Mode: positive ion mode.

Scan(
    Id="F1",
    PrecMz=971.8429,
    peaks=[(339.2898,22,"C21H39O3+"),(340.2937,11),(623.5051,8,"C41H67O4+"),(624.5062,14),(625.5189,63,"C41H69O4+"),(626.5225,100,"C41H70O4+•"),(648.5054,7),(649.5195,51,"C43H69O4+"),(650.5225,90,"C43H70O4+•"),(652.5328,7),(671.5018,12),(672.5073,26,"C45H68O4+•"),(954.7638,52),(968.6848,9)]
)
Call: Ion C65H111O5+, likely [M+H]+ of C65H110O5; structure open. Estimated probability 0.76. Retention time: 10.1 min.

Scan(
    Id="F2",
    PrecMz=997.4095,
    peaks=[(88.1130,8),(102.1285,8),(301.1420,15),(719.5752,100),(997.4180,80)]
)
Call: By mass alone: 102.1285 C6H16N+, 88.1130 C5H14N+. Retention time: 10.5 min.

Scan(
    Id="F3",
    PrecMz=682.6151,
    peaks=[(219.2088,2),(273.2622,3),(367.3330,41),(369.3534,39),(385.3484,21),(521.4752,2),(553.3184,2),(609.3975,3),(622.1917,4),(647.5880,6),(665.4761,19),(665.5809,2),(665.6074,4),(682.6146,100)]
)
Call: Tentative composition C45H80NO3+. A better scan would help confirm this. Retention time: 10.0 min.

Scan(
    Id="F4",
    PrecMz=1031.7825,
    peaks=[(59.0629,4),(864.5637,5),(882.5512,4),(936.5281,5),(936.5654,26),(949.6794,5),(953.5656,4),(954.6030,12),(966.5787,8),(971.6044,3),(971.7114,71,"C65H95O6+ loss of C2H8N2"),(973.7219,57,"C65H97O6+ loss of C2H6N2"),(996.6484,7),(1031.7834,100,"C67H103N2O6+ precursor")]
)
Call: Tentative composition C67H103N2O6+. This ion alone may not settle the call. Estimated probability 0.76. Retention time: 9.7 min.

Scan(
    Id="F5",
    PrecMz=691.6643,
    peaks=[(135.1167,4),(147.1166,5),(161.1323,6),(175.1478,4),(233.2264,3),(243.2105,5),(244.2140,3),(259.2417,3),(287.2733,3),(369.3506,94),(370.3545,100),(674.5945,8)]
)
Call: By mass alone: 161.1323 C12H17+, 147.1166 C11H15+. Retention time: 10.6 min.

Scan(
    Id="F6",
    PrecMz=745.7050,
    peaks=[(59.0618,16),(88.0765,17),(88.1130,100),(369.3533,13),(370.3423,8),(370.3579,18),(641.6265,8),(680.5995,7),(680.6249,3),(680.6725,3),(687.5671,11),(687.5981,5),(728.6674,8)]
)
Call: By mass alone: 88.1130 C5H14N+, 88.0765 C4H10NO+. Retention time: 9.3 min.

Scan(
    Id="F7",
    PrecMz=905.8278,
    peaks=[(577.5179,2),(578.5179,2),(579.5248,1),(602.5253,3),(603.5251,7,"C38H69NO4+•"),(604.5335,10,"C38H70NO4+"),(605.5394,13,"C38H71NO4+•"),(606.5476,13,"C38H72NO4+"),(607.5543,6),(608.5598,5,"C38H74NO4+"),(631.5543,2,"C40H73NO4+•"),(632.5580,3,"C40H74NO4+"),(888.8078,4),(905.8279,100,"C56H109N2O6+ precursor")]
)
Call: Tentative composition C56H109N2O6+. This ion alone may not settle the call. Estimated probability 0.66. Retention time: 10.7 min.

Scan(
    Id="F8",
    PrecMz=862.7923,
    peaks=[(369.3492,1,"C27H45+"),(561.4835,2),(563.5018,12,"C36H67O4+"),(565.5204,9,"C36H69O4+"),(575.5049,10,"C37H67O4+"),(577.5187,8,"C37H69O4+"),(589.5203,14,"C38H69O4+"),(591.5288,3),(603.5311,4,"C39H71O4+"),(605.5510,1,"C39H73O4+"),(761.5921,1),(845.7614,1,"C54H101O6+ loss of NH3"),(860.0488,1),(862.7826,100,"C54H104NO6+ precursor")]
)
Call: Tentative composition C54H104NO6+. Retention time: 10.6 min.

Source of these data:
Species: Mus musculus
Strain: C57BL/6
Treatment: high-fat diet
Time: 16 weeks of age
Material: plasma
Dataset: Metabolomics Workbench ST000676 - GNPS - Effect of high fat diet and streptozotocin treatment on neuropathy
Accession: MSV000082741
